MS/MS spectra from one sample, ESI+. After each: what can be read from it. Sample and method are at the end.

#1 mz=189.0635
117.067 = 5%; 118.062 = 16%; 129.014 = 7%; 141.993 = 8%; 142.055 = 5%; 144.078 = 6%; 144.998 = 5%; 146.059 = 100% = C9H8NO+ (loss of HNCO); 147.067 = 10%; 170.052 = 11%;
172.065 = 6%
Ion C10H9N2O2+, likely [M+H]+ of C10H8N2O2; structure open. A better scan would help confirm this. Estimated probability 0.83. It comes off at 88 s.
Possible structures for C10H8N2O2 [M+H]+ (probability): 1,2-bis(isocyanatomethyl)benzene, O=C=NCc1ccccc1CN=C=O (17%) | 1,3-bis(isocyanatomethyl)benzene, O=C=NCc1cccc(CN=C=O)c1 (12%) | other (71%)

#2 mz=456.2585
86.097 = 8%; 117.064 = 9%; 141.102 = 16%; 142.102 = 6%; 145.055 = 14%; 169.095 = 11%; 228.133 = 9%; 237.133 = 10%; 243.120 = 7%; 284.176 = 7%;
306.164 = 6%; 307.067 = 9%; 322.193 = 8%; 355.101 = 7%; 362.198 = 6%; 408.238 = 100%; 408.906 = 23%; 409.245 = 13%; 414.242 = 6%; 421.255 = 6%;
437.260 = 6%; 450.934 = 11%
Small ions: 117.064 C4H9N2O2+, 86.097 C5H12N+. It comes off at 160 s.

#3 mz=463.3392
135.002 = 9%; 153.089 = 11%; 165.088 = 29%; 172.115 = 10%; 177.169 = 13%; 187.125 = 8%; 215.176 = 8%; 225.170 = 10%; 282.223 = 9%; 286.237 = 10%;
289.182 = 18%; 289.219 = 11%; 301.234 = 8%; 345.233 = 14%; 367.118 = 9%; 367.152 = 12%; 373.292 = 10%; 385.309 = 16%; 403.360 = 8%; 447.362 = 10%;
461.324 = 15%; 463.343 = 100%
Tentative composition C28H47O5+. A better scan would help confirm this. It comes off at 285 s.

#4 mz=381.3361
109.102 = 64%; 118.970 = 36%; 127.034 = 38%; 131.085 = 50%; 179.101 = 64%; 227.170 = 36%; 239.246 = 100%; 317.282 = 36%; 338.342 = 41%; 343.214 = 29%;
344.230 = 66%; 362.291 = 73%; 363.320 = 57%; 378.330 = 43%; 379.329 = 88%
Tentative composition C24H45O3+. Another ion of the same compound would help confirm this. It comes off at 312 s.

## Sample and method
Organism: Homo sapiens
Acquired on: maXis
Study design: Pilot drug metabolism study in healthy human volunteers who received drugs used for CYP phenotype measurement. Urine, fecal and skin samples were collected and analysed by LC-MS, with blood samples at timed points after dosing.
Dataset: DrugMetabolism
Tags: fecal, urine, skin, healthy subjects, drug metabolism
